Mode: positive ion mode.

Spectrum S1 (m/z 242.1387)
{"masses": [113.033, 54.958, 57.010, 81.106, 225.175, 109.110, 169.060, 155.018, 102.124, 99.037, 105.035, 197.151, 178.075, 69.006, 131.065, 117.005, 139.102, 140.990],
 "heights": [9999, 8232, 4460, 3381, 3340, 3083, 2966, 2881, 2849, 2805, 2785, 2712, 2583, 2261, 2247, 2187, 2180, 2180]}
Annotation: Tentative composition C12H20NO4+. Much of the strong signal is not assigned to this ion. Elutes at 3475 s.

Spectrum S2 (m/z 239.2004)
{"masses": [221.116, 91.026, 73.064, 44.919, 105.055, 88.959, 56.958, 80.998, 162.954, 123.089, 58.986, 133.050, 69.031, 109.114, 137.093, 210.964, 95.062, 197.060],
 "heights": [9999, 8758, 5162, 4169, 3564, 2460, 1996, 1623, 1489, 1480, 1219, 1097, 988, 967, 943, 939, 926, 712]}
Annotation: Tentative composition C15H27O2+. Much of the strong signal is not assigned to this ion. Elutes at 3483 s.

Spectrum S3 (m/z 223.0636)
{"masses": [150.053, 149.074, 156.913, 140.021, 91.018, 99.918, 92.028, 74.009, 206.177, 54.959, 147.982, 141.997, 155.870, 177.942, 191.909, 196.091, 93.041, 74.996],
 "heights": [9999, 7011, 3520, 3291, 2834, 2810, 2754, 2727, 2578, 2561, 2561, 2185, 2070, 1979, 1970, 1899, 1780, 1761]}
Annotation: No confident match or formula. Elutes at 3482 s.

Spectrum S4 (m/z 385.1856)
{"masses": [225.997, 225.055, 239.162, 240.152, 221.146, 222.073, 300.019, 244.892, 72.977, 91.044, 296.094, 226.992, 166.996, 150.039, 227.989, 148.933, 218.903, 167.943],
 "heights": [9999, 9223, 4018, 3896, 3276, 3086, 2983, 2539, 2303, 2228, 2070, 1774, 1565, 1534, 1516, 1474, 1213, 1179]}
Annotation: Tentative composition C19H29O8+. This ion alone may not settle the call. Much of the strong signal is not assigned to this ion. Elutes at 3486 s.

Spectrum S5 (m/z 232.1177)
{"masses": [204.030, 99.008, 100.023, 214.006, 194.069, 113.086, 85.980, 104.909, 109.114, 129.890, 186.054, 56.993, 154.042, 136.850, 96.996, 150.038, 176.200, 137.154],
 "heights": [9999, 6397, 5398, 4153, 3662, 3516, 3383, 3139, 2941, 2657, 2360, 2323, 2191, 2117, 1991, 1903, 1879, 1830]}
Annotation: Unassigned. Elutes at 3478 s.

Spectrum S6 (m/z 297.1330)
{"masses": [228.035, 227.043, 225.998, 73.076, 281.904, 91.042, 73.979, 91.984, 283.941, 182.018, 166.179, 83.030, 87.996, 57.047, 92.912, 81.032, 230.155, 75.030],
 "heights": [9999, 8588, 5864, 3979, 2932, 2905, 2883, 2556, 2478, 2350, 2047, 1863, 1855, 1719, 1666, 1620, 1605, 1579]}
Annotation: Unassigned. Elutes at 3476 s.

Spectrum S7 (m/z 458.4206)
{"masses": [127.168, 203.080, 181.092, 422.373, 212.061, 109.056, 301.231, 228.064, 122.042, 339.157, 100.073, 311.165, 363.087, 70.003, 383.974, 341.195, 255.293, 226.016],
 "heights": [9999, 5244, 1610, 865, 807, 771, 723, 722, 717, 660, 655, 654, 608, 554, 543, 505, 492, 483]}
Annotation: Tentative composition C27H56NO4+. Much of the strong signal is not assigned to this ion. Elutes at 3479 s.

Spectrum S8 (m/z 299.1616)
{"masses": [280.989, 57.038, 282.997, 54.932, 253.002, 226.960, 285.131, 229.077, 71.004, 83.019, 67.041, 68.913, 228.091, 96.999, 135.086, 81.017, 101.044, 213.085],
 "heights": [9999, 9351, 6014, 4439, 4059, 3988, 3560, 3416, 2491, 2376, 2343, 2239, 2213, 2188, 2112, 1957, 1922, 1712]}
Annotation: Tentative composition C17H24NaO3+. This ion alone may not settle the call. Elutes at 3486 s.

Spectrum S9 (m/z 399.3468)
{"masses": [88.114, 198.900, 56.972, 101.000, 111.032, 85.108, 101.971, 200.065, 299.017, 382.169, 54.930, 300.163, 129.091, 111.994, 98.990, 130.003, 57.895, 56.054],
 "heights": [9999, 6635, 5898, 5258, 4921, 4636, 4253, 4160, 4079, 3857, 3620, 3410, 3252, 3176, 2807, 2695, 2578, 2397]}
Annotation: Tentative composition C24H47O4+. Much of the strong signal is not assigned to this ion. Elutes at 3477 s.

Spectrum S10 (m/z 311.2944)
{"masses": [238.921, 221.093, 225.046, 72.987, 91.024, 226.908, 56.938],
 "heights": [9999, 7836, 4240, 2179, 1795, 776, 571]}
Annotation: Tentative composition C20H39O2+. Much of the strong signal is not assigned to this ion. Elutes at 3485 s.

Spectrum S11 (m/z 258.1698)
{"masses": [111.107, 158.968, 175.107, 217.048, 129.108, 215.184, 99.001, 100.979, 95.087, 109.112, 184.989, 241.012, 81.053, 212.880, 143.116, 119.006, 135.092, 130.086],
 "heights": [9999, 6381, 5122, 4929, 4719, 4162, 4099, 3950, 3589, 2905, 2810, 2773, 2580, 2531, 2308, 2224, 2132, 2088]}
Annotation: Unassigned. Elutes at 3478 s.

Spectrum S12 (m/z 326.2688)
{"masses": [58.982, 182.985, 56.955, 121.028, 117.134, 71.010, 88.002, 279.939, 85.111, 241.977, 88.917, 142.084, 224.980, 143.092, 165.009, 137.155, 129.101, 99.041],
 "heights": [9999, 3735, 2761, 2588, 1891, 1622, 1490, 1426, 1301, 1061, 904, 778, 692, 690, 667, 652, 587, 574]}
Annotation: Tentative composition C19H36NO3+. Much of the strong signal is not assigned to this ion. Elutes at 3480 s.

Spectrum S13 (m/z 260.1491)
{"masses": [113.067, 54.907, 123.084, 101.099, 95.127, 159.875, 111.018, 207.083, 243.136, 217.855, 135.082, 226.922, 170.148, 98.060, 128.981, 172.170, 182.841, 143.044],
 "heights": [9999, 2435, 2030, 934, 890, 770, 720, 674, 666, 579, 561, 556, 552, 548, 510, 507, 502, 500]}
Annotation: The ion is C12H22NO5+. A better scan would help confirm this. Elutes at 3475 s.

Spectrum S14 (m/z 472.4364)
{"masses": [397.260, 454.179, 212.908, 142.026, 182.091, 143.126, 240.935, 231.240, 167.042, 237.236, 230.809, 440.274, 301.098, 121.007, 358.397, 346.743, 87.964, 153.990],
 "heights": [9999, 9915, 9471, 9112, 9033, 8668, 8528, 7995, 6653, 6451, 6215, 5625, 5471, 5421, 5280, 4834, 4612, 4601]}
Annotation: Tentative composition C28H58NO4+. Much of the strong signal is not assigned to this ion. Elutes at 3474 s.

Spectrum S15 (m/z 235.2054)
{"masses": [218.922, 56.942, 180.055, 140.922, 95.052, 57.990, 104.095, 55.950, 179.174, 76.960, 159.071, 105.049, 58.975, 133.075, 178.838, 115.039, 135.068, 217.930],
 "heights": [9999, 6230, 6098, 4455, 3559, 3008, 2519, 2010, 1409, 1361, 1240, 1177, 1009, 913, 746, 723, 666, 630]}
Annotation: No confident match or formula. Elutes at 3484 s.

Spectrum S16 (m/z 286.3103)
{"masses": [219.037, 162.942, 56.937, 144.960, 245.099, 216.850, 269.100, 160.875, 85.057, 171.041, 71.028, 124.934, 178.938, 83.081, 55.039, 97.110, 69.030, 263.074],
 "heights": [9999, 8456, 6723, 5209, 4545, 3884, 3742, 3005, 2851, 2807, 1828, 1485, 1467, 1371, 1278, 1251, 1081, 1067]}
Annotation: Tentative composition C18H40NO+. Much of the strong signal is not assigned to this ion. Elutes at 3479 s.

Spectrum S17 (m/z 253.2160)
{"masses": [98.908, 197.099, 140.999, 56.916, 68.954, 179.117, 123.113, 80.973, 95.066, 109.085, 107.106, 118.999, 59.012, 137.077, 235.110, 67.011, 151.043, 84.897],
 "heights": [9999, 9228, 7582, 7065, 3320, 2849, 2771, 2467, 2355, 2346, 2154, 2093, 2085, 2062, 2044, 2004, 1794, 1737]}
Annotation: Not annotated. Elutes at 3475 s.

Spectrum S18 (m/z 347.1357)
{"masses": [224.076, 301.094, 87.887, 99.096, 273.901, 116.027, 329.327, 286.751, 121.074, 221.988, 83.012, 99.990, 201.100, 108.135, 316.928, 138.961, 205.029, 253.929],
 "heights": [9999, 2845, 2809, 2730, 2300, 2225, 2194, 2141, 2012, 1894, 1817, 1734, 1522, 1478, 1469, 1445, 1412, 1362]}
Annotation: Neutral losses: C2H6O to 301.094. Elutes at 3485 s.

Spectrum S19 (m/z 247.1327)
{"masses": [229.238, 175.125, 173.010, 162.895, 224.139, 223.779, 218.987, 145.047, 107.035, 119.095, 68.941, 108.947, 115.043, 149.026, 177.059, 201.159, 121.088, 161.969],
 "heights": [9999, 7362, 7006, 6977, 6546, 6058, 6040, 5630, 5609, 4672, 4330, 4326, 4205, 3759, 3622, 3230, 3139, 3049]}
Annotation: Not annotated. Elutes at 3477 s.

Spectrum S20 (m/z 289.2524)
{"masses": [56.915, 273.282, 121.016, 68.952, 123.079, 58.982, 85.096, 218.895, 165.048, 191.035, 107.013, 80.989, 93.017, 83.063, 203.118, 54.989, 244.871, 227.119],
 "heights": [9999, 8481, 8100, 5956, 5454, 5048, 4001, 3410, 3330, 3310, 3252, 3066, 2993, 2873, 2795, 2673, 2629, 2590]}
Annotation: Unknown. Elutes at 3479 s.

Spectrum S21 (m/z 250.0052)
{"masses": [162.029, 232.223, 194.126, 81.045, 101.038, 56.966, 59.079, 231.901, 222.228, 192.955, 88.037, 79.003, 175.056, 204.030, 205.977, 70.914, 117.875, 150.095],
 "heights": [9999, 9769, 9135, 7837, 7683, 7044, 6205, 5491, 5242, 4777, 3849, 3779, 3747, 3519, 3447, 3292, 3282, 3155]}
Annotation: Unassigned. Elutes at 3487 s.

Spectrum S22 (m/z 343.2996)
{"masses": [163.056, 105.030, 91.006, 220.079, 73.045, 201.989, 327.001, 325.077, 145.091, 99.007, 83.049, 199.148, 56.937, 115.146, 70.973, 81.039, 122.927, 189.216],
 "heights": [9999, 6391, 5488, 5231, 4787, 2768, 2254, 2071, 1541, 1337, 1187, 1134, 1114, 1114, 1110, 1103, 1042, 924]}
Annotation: No confident match or formula. Elutes at 3486 s.

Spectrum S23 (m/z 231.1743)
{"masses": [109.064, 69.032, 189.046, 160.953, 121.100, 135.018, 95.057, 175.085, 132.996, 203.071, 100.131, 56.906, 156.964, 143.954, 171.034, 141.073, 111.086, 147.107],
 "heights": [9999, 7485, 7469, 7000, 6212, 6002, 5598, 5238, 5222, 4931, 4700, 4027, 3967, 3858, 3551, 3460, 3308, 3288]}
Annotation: Tentative composition C16H23O+. Much of the strong signal is not assigned to this ion. Elutes at 3484 s.

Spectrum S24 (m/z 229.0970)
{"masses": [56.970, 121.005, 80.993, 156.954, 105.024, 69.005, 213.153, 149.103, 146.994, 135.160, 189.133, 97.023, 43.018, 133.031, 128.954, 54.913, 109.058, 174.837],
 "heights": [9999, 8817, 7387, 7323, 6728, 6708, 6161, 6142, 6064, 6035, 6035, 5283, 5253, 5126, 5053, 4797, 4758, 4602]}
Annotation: Unassigned. Elutes at 3485 s.

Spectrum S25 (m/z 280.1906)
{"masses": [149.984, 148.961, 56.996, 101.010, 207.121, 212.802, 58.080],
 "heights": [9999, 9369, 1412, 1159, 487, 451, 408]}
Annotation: Tentative composition C16H26NO3+. Much of the strong signal is not assigned to this ion. Elutes at 3484 s.

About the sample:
Sample origin: Homo sapiens
Acquired on: Orbitrap Eclipse
Sample: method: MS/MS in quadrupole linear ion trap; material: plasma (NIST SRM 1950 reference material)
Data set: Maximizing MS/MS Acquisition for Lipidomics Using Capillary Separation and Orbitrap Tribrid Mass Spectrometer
